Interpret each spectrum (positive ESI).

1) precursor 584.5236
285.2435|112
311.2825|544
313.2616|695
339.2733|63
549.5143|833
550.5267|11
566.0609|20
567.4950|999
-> Ion formula probably C35H70NO5+. Observed at 1337 s.

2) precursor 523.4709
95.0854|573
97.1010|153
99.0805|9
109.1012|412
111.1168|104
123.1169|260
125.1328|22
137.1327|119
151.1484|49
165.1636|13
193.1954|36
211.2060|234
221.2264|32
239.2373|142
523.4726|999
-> Ion formula probably C33H63O4+. Observed at 1329 s.
Peak formulas, by exact mass: 523.4726: precursor; 239.2373: C16H31O+; 221.2264: C16H29+; 211.2060: C14H27O+; 193.1954: C14H25+; 151.1484: C11H19+; 137.1327: C10H17+; 123.1169: C9H15+; 111.1168: C8H15+; 109.1012: C8H13+; 97.1010: C7H13+; 95.0854: C7H11+

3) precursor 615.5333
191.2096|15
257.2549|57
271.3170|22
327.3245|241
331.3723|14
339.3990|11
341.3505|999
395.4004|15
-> Ion formula probably C40H71O4+. This scan alone may not settle the call. Some main peaks are unassigned, so the spectrum may be mixed. Observed at 1297 s.

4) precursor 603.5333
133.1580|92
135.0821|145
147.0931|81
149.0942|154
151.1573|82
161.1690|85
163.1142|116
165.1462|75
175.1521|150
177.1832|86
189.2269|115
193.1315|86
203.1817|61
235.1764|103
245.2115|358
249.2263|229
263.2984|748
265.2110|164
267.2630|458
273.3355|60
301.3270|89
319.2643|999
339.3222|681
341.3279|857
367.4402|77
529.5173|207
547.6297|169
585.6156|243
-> Ion formula probably C39H71O4+. Observed at 1293 s.

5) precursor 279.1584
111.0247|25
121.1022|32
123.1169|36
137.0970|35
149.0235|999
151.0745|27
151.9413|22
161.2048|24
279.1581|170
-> Tentatively Dibutyl phthalate, CCCCOC(=O)c1ccccc1C(=O)OCCCC or a related isomer (C16H22O4, [M+H]+). Confidence 0.51. Observed at 1298 s.
Structure candidates for C16H22O4 [M+H]+, most likely first: 51% Dibutyl phthalate, CCCCOC(=O)c1ccccc1C(=O)OCCCC; 7% Diisobutyl phthalate, CC(C)COC(=O)c1ccccc1C(=O)OCC(C)C; 5% MEHP, CCCCC(CC)COC(=O)c1ccccc1C(=O)O; 37% other
Peak formulas, by exact mass: 279.1581: precursor; 149.0235: C8H5O3+ loss of C8H18O

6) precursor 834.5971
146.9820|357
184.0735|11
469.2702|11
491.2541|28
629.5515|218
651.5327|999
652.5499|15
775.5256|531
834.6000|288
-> Ion formula probably C46H86NNaO8P+. Confidence 0.59. Observed at 1302 s.
Peak formulas, by exact mass: 834.6000: precursor; 775.5256: C43H77NaO8P+ loss of C3H9N; 629.5515: C41H73O4+; 146.9820: C2H5NaO4P+

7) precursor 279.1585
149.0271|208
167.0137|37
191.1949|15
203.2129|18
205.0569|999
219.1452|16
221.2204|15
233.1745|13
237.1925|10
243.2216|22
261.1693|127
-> Ion formula C16H23O4+; adduct and structure open. This scan alone may not settle the call. Some main peaks are unassigned, so the spectrum may be mixed. Observed at 1306 s.

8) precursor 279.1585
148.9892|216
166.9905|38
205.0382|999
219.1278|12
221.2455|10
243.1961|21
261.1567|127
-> Ion formula C16H23O4+; adduct and structure open. This scan alone may not settle the call. Some main peaks are unassigned, so the spectrum may be mixed. Observed at 1316 s.

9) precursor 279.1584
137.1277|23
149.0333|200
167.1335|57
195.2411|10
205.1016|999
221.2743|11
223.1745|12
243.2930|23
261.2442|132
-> Ion formula probably C16H23O4+. Observed at 1286 s.

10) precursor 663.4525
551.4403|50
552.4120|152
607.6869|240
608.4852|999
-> Ion formula C42H64O4P+; adduct and structure open. This scan alone may not settle the call. Observed at 1289 s.

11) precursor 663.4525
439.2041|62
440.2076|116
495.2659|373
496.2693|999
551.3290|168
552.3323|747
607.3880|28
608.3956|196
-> [M+H]+ of C42H63O4P, probably Tris(2,4-di-tert-butylphenyl)phosphate, CC(C)(C)c1ccc(OP(=O)(Oc2ccc(C(C)(C)C)cc2C(C)(C)C)Oc2ccc(C(C)(C)C)cc2C(C)(C)C)c(C(C)(C)C)c1. Observed at 1288 s.

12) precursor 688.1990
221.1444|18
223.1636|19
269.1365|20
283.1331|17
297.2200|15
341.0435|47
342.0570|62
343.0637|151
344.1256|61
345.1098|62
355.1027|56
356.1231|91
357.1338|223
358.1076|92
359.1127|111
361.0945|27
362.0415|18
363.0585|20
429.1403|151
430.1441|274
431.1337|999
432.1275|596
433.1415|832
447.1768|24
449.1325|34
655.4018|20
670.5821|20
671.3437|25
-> Tentative formulas, best first: C34H35NNaO13+, score 0.14. Observed at 1314 s.

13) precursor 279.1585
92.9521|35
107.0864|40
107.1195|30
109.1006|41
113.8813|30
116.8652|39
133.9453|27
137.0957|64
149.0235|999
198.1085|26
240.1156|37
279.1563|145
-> Tentatively Dibutyl phthalate, CCCCOC(=O)c1ccccc1C(=O)OCCCC or a related isomer (C16H22O4, [M+H]+). Confidence 0.50. Observed at 1306 s.
Structure candidates for C16H22O4 [M+H]+, most likely first: 50% Dibutyl phthalate, CCCCOC(=O)c1ccccc1C(=O)OCCCC; 7% Diisobutyl phthalate, CC(C)COC(=O)c1ccccc1C(=O)OCC(C)C; 5% MEHP, CCCCC(CC)COC(=O)c1ccccc1C(=O)O; 38% other
Peak formulas, by exact mass: 279.1563: precursor; 149.0235: C8H5O3+ loss of C8H18O; 137.0957: C9H13O+ loss of C7H10O3; 109.1006: C8H13+ loss of C8H10O4; 107.0864: C8H11+ loss of C8H12O4

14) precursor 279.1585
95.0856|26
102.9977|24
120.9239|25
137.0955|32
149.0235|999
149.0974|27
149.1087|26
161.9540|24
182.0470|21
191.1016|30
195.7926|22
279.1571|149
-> Tentatively Dibutyl phthalate, CCCCOC(=O)c1ccccc1C(=O)OCCCC or a related isomer (C16H22O4, [M+H]+). Likely class: Benzene and substituted derivatives. Confidence 0.51. Observed at 1316 s.
Structure candidates for C16H22O4 [M+H]+, most likely first: 51% Dibutyl phthalate, CCCCOC(=O)c1ccccc1C(=O)OCCCC; 7% Diisobutyl phthalate, CC(C)COC(=O)c1ccccc1C(=O)OCC(C)C; 5% MEHP, CCCCC(CC)COC(=O)c1ccccc1C(=O)O; 37% other
Peak formulas, by exact mass: 279.1571: precursor; 149.0235: C8H5O3+ loss of C8H18O

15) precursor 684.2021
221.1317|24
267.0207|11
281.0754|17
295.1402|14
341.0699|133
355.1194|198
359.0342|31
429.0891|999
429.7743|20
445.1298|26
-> Likely siloxane background ion. This scan alone may not settle the call. Confidence 0.93. Observed at 1311 s.

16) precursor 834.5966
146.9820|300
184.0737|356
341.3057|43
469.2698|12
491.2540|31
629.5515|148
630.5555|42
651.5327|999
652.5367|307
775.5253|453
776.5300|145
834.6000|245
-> Ion formula probably C46H86NNaO8P+. Confidence 0.59. Observed at 1318 s.
Peak formulas, by exact mass: 834.6000: precursor; 775.5253: C43H77NaO8P+ loss of C3H9N; 629.5515: C41H73O4+; 341.3057: C21H41O3+; 146.9820: C2H5NaO4P+

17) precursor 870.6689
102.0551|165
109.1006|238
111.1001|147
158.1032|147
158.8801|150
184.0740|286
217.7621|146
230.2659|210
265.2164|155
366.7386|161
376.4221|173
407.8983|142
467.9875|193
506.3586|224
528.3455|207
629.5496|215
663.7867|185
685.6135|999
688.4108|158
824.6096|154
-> Low-mass fragments fit 109.1006 C8H13+, 102.0551 C4H8NO2+. Observed at 1304 s.

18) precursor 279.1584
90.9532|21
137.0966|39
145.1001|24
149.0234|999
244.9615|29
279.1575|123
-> Likely formula C16H22O4 ([M+H]+, ion C16H23O4+). Confidence 0.84. Observed at 1326 s.
Structure candidates for C16H22O4 [M+H]+, most likely first: 30% Dibutyl phthalate, CCCCOC(=O)c1ccccc1C(=O)OCCCC; 8% Diisobutyl phthalate, CC(C)COC(=O)c1ccccc1C(=O)OCC(C)C; 6% Octyl hydrogen phthalate, CCCCCCCCOC(=O)c1ccccc1C(=O)O; 56% other
Peak formulas, by exact mass: 279.1575: precursor; 149.0234: C8H5O3+ loss of C8H18O

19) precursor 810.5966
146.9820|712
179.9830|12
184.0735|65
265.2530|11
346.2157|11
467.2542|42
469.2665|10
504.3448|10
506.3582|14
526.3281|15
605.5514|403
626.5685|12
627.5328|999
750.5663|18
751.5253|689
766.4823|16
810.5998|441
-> Ion formula probably C44H86NNaO8P+. This scan alone may not settle the call. Confidence 0.71. Observed at 1339 s.
Peak formulas, by exact mass: 810.5998: precursor; 751.5253: C41H77NaO8P+ loss of C3H9N; 605.5514: C39H73O4+; 467.2542: C23H41NaO6P+; 146.9820: C2H5NaO4P+

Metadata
Organism: Homo sapiens
MS platform: LTQ Orbitrap Velos
Extract: chloroform/methanol lipid phase (MPLEx)
Treatment: mock infection (no virus)
Material: hepatocarcinoma cell line cells
Time: 72 h
Method: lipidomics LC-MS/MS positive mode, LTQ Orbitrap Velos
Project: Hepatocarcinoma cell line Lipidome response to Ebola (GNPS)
